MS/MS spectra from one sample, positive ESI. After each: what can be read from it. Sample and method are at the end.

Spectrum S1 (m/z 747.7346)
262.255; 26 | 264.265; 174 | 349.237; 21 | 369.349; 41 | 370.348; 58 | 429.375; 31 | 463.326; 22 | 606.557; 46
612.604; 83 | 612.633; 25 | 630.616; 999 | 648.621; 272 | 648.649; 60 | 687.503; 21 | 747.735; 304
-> Tentatively the lipid Cer 48:3;O2 (C48H91NO3, [M+NH4]+). Observed at 509 s.
Annotated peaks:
747.735 C48H95N2O3+ (precursor)
648.649 C46H82N+ loss of C2H13NO3
630.616 C42H80NO2+
370.348 C26H44N+
369.349 C22H45N2O2+

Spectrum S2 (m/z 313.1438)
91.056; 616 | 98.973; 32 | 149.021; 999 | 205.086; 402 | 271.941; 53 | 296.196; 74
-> Tentative composition C19H21O4+. This scan alone may not settle the call. Much of the strong signal is not assigned to this ion. Observed at 493 s.

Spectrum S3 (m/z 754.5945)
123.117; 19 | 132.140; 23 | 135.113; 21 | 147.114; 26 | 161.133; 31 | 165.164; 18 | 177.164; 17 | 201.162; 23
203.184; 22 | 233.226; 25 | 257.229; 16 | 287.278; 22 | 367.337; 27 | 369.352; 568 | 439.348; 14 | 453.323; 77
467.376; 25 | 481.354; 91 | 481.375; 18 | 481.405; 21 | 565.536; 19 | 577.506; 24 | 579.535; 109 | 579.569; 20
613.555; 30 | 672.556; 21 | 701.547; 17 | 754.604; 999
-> Tentative composition C47H80NO6+. Observed at 508 s.
Annotated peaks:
754.604 C47H80NO6+ (precursor)
613.555 C41H73O3+
579.535 C37H71O4+
481.354 C28H49O6+
453.323 C26H45O6+
369.352 C27H45+
367.337 C27H43+
233.226 C17H29+
161.133 C12H17+

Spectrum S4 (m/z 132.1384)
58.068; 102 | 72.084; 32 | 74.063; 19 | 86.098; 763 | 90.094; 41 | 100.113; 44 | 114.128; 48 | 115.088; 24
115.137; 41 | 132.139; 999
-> Composition C7H18NO+; not identified further. This scan alone may not settle the call. Observed at 498 s.

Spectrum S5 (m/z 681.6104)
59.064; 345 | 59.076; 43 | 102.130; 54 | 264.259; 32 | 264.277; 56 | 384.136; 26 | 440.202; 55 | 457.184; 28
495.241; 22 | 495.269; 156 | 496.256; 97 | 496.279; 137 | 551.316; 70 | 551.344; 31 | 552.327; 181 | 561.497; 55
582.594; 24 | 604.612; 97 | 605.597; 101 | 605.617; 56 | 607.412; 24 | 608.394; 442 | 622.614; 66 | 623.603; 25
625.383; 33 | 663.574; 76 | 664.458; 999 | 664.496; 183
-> Tentative composition C41H81N2O5+. This ion alone may not settle the call. Observed at 507 s.

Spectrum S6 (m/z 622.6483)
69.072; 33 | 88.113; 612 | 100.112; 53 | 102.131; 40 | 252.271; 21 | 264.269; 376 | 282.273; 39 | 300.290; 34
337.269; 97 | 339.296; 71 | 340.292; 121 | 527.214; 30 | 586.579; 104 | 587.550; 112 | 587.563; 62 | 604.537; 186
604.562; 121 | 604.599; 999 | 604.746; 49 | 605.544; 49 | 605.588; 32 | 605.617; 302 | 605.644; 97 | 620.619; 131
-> Likely inorganic or metal-containing ion. Observed at 491 s.

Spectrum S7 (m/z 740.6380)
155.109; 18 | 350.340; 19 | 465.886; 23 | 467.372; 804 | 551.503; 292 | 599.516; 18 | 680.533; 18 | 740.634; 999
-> Formula candidates: C44H86NO7+ 0.80. Top candidate: [M+H]+ of C44H85NO7. Assuming C44H86NO7+: assigned ions: 551.503 C35H67O4+, 467.372 C28H51O5+. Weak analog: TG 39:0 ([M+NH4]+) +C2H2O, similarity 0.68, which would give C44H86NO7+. Observed at 500 s.

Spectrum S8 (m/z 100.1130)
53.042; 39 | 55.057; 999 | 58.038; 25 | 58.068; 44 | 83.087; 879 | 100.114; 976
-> Mass differences fit NH3 to 83.087. Fragments with one fitting formula: 83.087 C6H11+. Observed at 498 s.

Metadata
Source: Mus musculus
Study design: Lipidomics of plasma, kidney, sciatic nerve and retina from control (db/m) and diabetic (db/db) mice. The study compares diabetic with control animals within each tissue to look at microvascular complications.
This injection: material: plasma; enos background: +/+; health: diabetic; genotype: db/db
Dataset: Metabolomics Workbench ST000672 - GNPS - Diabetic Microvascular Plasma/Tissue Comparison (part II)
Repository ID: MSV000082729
